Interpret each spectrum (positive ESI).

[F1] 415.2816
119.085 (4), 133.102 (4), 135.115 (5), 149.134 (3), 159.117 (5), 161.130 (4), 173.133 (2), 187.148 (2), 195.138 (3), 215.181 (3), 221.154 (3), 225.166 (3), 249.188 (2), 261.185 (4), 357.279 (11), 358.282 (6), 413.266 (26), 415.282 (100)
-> Composition C24H40NaO4+; not identified further. Likely class: Steroids and steroid derivatives. It comes off at 480 s.
Peak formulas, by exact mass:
  415.282: C24H40NaO4+ precursor
  357.279: C24H37O2+ (loss of H3NaO2)
  261.185: C17H25O2+
  221.154: C14H21O2+
  187.148: C14H19+
  159.117: C12H15+
  135.115: C10H15+
  133.102: C10H13+
  119.085: C9H11+

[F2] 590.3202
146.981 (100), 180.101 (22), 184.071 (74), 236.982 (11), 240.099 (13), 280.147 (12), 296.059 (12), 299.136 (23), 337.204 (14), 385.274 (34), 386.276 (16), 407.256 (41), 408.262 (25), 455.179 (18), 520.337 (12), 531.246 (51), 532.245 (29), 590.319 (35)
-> A weak lead: LPC 22:6, C30H50NO7P, [M+Na]+. It comes off at 510 s.
Peak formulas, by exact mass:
  590.319: C30H50NNaO7P+ precursor
  531.246: C27H41NaO7P+ (loss of C3H9N)
  299.136: C13H25NaO4P+
  180.101: C10H14NO2+
  146.981: C2H5NaO4P+

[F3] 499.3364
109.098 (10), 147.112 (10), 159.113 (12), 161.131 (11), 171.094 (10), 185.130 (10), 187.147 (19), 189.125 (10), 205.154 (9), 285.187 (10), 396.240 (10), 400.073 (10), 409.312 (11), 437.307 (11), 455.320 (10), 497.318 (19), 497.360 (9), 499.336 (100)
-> Tentative composition C24H52O8P+. The call may need more than this one scan. It comes off at 460 s.

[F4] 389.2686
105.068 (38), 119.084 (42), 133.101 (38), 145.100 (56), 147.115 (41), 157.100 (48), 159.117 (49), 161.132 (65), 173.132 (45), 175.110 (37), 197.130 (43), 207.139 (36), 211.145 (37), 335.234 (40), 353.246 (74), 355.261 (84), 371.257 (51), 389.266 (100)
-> Composition C24H37O4+; not identified further. Likely class: Steroids and steroid derivatives. It comes off at 405 s.
Peak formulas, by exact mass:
  389.266: C24H37O4+ precursor
  371.257: C24H35O3+ (loss of H2O)
  353.246: C24H33O2+ (loss of 2 H2O)
  335.234: C24H31O+ (loss of 3 H2O)
  175.110: C12H15O+
  173.132: C13H17+
  161.132: C12H17+
  157.100: C12H13+
  147.115: C11H15+
  145.100: C11H13+
  133.101: C10H13+
  119.084: C9H11+
  105.068: C8H9+

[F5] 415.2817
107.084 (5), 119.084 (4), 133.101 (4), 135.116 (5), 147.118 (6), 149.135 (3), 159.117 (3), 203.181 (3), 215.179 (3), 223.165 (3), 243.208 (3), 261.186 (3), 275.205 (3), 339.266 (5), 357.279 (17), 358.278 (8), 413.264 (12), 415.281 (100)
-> [M+Na]+ of C24H40O4; probably Deoxycholic acid, CC(CCC(=O)O)C1CCC2C3CCC4CC(O)CCC4(C)C3CC(O)C12C or a near isomer. Likely class: Steroids and steroid derivatives. It comes off at 475 s.
Chance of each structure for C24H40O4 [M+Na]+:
  Deoxycholic acid, CC(CCC(=O)O)C1CCC2C3CCC4CC(O)CCC4(C)C3CC(O)C12C: 43%
  CC(CCC(=O)O)C1CCC2C3CCC4CC(O)CCC4(C)C3C(O)CC12C: 6%
  ChenoDeoxyCholic acid, CC(CCC(=O)O)C1CCC2C3C(O)CC4CC(O)CCC4(C)C3CCC12C: 5%
  CC(CCC(=O)O)C1CC(O)C2C3CCC4CC(O)CCC4(C)C3CCC12C: 3%
  Avideoxycholic acid, CC(CCC(=O)O)C1C(O)CC2C3CCC4CC(O)CCC4(C)C3CCC21C: 3%
  none of these: 40%
Peak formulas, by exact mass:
  415.281: C24H40NaO4+ precursor
  357.279: C24H37O2+ (loss of H3NaO2)
  223.165: C12H24NaO2+
  215.179: C16H23+
  135.116: C10H15+
  133.101: C10H13+
  119.084: C9H11+
  107.084: C8H11+

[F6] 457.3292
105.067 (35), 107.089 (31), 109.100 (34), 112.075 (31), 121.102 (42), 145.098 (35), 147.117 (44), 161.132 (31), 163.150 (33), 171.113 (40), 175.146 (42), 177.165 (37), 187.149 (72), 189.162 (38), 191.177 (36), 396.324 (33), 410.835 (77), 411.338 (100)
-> Composition C29H45O4+; not identified further. Much of the strong signal is not assigned to this ion. It comes off at 470 s.

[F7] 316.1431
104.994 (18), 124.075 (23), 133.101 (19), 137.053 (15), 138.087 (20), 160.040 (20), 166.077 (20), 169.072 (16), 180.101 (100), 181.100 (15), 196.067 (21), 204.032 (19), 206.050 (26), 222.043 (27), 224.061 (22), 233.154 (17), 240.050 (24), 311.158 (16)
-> Small ions: 133.101 C10H13+. No formula scored well. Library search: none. It comes off at 425 s.

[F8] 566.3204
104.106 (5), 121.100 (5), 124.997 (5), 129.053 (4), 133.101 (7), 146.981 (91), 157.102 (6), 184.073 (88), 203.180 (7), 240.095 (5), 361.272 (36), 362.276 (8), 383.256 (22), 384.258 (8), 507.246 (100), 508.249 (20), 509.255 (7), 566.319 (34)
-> Ion C28H50NNaO7P+, likely [M+Na]+ of C28H50NO7P; structure open. Likely class: Glycerophospholipids. It comes off at 506 s.
Peak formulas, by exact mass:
  566.319: C28H50NNaO7P+ precursor
  507.246: C25H41NaO7P+ (loss of C3H9N)
  146.981: C2H5NaO4P+
  133.101: C10H13+
  129.053: C6H9O3+
  121.100: C9H13+
  104.106: C5H14NO+

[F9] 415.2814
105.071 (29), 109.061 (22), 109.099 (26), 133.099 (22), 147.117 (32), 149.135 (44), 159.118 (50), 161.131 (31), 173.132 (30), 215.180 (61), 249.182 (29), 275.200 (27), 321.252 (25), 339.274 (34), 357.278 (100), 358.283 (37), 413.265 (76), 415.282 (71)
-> [M+Na]+ of C24H40O4; best candidate, uncertain: Deoxycholic acid, CC(CCC(=O)O)C1CCC2C3CCC4CC(O)CCC4(C)C3CC(O)C12C. Likely class: Steroids and steroid derivatives. It comes off at 430 s.
Chance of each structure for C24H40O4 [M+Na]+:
  Deoxycholic acid, CC(CCC(=O)O)C1CCC2C3CCC4CC(O)CCC4(C)C3CC(O)C12C: 58%
  11beta,12beta-Dihydroxy-5beta-cholan-24-oic Acid, CC(CCC(=O)O)C1CCC2C3CCC4CCCCC4(C)C3C(O)C(O)C12C: 6%
  CC(CCC(=O)O)C1CCC2C3CCC4CC(O)CCC4(C)C3C(O)CC12C: 6%
  ChenoDeoxyCholic acid, CC(CCC(=O)O)C1CCC2C3C(O)CC4CC(O)CCC4(C)C3CCC12C: 5%
  CC(CCC(=O)O)C1CC(O)C2C3CCC4CC(O)CCC4(C)C3CCC12C: 4%
  none of these: 21%
Peak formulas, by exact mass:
  415.282: C24H40NaO4+ precursor
  357.278: C24H37O2+ (loss of H3NaO2)
  275.200: C18H27O2+
  215.180: C16H23+
  173.132: C13H17+
  161.131: C12H17+
  147.117: C11H15+
  109.061: C5H10NaO+

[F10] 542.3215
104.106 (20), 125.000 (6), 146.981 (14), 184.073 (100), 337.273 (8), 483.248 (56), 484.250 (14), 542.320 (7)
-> Tentative composition C26H50NNaO7P+. Likely class: Glycerophospholipids. It comes off at 509 s.
Peak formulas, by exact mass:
  542.320: C26H50NNaO7P+ precursor
  483.248: C23H41NaO7P+ (loss of C3H9N)
  337.273: C21H37O3+
  146.981: C2H5NaO4P+
  104.106: C5H14NO+

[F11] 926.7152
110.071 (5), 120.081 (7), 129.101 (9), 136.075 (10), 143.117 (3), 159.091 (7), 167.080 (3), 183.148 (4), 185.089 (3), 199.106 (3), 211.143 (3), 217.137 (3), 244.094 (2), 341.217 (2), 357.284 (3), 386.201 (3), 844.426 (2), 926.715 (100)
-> Small ions: 120.081 C8H10N+. Commonly read as 120.081 (phenylalanine immonium), though other structures fit. No formula scored well. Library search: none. It comes off at 433 s.

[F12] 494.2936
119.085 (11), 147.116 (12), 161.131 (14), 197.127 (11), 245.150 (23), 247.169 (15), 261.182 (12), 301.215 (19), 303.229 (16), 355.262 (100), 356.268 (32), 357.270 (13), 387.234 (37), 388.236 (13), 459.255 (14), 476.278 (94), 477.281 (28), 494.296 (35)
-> Tentative composition C27H44NO5S+. It comes off at 419 s.
Peak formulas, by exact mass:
  494.296: C27H44NO5S+ precursor
  476.278: C27H42NO4S+ (loss of H2O)
  459.255: C27H39O4S+ (loss of H2O + NH3)
  387.234: C24H35O2S+
  303.229: C20H31O2+
  301.215: C20H29O2+
  261.182: C17H25O2+
  247.169: C16H23O2+
  161.131: C12H17+
  147.116: C11H15+
  119.085: C9H11+

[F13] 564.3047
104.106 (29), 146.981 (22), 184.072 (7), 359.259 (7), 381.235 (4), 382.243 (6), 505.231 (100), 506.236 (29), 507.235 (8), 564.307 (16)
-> Probably LPC 20:5, C28H48NO7P, as [M+Na]+. It comes off at 490 s.
Peak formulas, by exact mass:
  564.307: C28H48NNaO7P+ precursor
  505.231: C25H39NaO7P+ (loss of C3H9N)
  146.981: C2H5NaO4P+
  104.106: C5H14NO+

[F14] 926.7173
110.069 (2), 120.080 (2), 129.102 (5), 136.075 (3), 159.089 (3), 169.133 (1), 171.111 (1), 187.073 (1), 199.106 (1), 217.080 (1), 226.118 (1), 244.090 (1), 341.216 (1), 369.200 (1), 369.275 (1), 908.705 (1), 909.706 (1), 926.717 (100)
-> Losses from the precursor: H2O to 908.705. Small ions: 169.133 C9H17N2O+, 120.080 C8H10N+. Commonly read as 120.080 (phenylalanine immonium), though other structures fit. No formula scored well. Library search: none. It comes off at 434 s.

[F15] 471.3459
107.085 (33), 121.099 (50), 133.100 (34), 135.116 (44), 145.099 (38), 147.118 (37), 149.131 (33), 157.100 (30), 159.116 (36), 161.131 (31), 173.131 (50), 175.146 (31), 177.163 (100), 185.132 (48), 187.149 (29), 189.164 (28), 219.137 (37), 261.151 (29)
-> Ion C30H47O4+, likely [M+H]+ of C30H46O4; structure open. It comes off at 436 s.
Chance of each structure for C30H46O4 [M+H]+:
  CC1(CO)CC2C3=CCC4C5(C)CCC(O)C(C)(C)C5CCC4(C)C3(C)CCC23CC1OC3=O: 7%
  Macedonic acid, CC12CCC3(C)C(=C1CC(C)(C(=O)O)C(O)C2)C=CC1C2(C)CCC(O)C(C)(C)C2CCC13C: 7%
  CC1(C)CC2=C3CCC4C5(C)CCC(O)C(C)(C)C5CCC4(C)C3(C)CC(O)C23CC1OC3=O: 5%
  CC1(C)CC2=C3C=CC4C5(C)CCC(O)C(C)(C)C5CCC4(C)C3(C)CCC2(C(=O)O)CC1O: 5%
  enoxolone, CC1(C(=O)O)CCC2(C)CCC3(C)C(=CC(=O)C4C5(C)CCC(O)C(C)(C)C5CCC43C)C2C1: 4%
  none of these: 72%
Peak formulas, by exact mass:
  219.137: C14H19O2+
  189.164: C14H21+
  185.132: C14H17+
  177.163: C13H21+
  175.146: C13H19+
  173.131: C13H17+
  161.131: C12H17+
  159.116: C12H15+
  157.100: C12H13+
  149.131: C11H17+
  145.099: C11H13+
  135.116: C10H15+
  133.100: C10H13+
  121.099: C9H13+
  107.085: C8H11+

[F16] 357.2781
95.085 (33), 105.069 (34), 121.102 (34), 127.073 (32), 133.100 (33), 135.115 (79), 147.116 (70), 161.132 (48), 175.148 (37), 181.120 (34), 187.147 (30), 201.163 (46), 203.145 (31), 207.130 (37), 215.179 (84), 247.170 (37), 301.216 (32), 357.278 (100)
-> Composition C24H37O2+; not identified further. It comes off at 468 s.

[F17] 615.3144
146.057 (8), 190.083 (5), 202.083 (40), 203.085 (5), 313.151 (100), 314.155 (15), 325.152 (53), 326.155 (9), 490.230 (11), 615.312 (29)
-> Likely Urobilinogen, CCC1=C(C)C(Cc2[nH]c(Cc3[nH]c(CC4NC(=O)C(C)=C4CC)c(C)c3CCC(=O)O)c(CCC(=O)O)c2C)NC1=O (C33H44N4O6, [M+Na]+). Likely class: Tetrapyrroles and derivatives. It comes off at 417 s.
Chance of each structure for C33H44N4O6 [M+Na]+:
  Urobilinogen, CCC1=C(C)C(Cc2[nH]c(Cc3[nH]c(CC4NC(=O)C(C)=C4CC)c(C)c3CCC(=O)O)c(CCC(=O)O)c2C)NC1=O: 72%
  CCC1=C(C)C(Cc2[nH]c(Cc3[nH]c(CC4NC(=O)C(CC)=C4C)c(C)c3CCC(=O)O)c(CCC(=O)O)c2C)NC1=O: 8%
  none of these: 20%
Peak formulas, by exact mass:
  615.312: C33H44N4NaO6+ precursor
  202.083: C10H13NNaO2+
  146.057: C7H9NNaO+

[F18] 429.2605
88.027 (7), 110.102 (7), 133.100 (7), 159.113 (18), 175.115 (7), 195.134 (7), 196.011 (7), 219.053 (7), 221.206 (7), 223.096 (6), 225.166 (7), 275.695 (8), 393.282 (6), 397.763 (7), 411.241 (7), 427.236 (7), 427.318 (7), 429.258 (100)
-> Composition C24H38NaO5+; not identified further. This ion alone may not settle the call. It comes off at 399 s.

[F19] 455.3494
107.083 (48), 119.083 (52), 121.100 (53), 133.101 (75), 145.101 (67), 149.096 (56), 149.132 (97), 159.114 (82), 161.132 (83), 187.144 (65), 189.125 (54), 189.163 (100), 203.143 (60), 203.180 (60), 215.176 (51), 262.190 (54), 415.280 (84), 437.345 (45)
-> Tentative composition C30H47O3+. It comes off at 488 s.

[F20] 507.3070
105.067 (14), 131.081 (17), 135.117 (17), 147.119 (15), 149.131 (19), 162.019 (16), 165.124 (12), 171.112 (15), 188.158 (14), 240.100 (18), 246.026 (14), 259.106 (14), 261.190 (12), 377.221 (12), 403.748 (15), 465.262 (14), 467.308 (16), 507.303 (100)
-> Composition C30H44NaO5+; not identified further. This ion alone may not settle the call. It comes off at 467 s.

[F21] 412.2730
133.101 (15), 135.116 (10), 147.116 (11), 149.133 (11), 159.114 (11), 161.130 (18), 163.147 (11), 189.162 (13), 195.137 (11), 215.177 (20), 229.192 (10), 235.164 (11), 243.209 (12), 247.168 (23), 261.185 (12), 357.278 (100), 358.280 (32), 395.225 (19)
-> Small ions: 163.147 C12H19+, 147.116 C11H15+, 135.116 C10H15+, 133.101 C10H13+. No formula scored well. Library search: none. It comes off at 481 s.

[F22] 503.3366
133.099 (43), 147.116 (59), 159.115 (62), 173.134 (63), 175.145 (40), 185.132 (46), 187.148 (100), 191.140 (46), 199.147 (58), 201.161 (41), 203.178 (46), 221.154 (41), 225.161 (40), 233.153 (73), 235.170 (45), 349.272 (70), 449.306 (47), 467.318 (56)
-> [M+H]+ of C30H46O6; a weak lead is ilexgeninA, CC1CCC2(C(=O)O)CCC3(C)C(=CCC4C5(C)CCC(O)C(C)(C(=O)O)C5CCC43C)C2C1(C)O or something close to it. Likely class: Prenol lipids. It comes off at 422 s.
Chance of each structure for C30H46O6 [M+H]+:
  ilexgeninA, CC1CCC2(C(=O)O)CCC3(C)C(=CCC4C5(C)CCC(O)C(C)(C(=O)O)C5CCC43C)C2C1(C)O: 11%
  16-Hydroxygypsogenic acid, CC1(C)CCC2(C(=O)O)C(O)CC3(C)C(=CCC4C5(C)CCC(O)C(C)(C(=O)O)C5CCC43C)C2C1: 5%
  none of these: 84%
Peak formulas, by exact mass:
  349.272: C22H37O3+
  233.153: C15H21O2+
  225.161: C17H21+
  221.154: C14H21O2+
  203.178: C15H23+
  199.147: C15H19+
  187.148: C14H19+
  185.132: C14H17+
  159.115: C12H15+
  147.116: C11H15+

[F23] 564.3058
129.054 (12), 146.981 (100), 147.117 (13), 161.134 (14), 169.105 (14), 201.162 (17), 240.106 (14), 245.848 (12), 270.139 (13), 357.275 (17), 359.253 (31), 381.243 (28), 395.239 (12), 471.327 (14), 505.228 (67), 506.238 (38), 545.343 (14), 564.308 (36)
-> Probably LPC 20:5, C28H48NO7P, as [M+Na]+. It comes off at 484 s.
Peak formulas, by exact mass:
  564.308: C28H48NNaO7P+ precursor
  506.238: C25H40NaO7P+•
  505.228: C25H39NaO7P+ (loss of C3H9N)
  381.243: C25H33O3+
  359.253: C21H36NaO3+
  201.162: C15H21+
  147.117: C11H15+
  146.981: C2H5NaO4P+
  129.054: C6H9O3+

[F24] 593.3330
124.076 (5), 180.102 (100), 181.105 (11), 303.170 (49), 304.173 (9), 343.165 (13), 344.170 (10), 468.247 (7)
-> [M+H]+ of C33H44N4O6; best candidate, uncertain: Urobilinogen, CCC1=C(C)C(Cc2[nH]c(Cc3[nH]c(CC4NC(=O)C(C)=C4CC)c(C)c3CCC(=O)O)c(CCC(=O)O)c2C)NC1=O. Likely class: Tetrapyrroles and derivatives. It comes off at 418 s.
Chance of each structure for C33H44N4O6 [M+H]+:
  Urobilinogen, CCC1=C(C)C(Cc2[nH]c(Cc3[nH]c(CC4NC(=O)C(C)=C4CC)c(C)c3CCC(=O)O)c(CCC(=O)O)c2C)NC1=O: 65%
  CCC1=C(C)C(Cc2[nH]c(Cc3[nH]c(CC4NC(=O)C(CC)=C4C)c(C)c3CCC(=O)O)c(CCC(=O)O)c2C)NC1=O: 6%
  none of these: 29%
Peak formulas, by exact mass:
  343.165: C19H23N2O4+
  303.170: C17H23N2O3+
  180.102: C10H14NO2+
  124.076: C7H10NO+

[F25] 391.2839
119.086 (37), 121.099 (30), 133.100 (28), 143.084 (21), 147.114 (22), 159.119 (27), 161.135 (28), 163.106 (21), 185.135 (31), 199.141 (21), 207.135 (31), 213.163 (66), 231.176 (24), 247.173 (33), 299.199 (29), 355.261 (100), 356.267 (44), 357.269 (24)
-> Composition C24H39O4+; not identified further. Much of the strong signal is not assigned to this ion. It comes off at 416 s.

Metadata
Species: Mus musculus
Mass spectrometer: maXis
Preparation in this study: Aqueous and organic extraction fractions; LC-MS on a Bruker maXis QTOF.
This injection: extract: aqueous
Title: Mouse dataset
Tags: Mouse
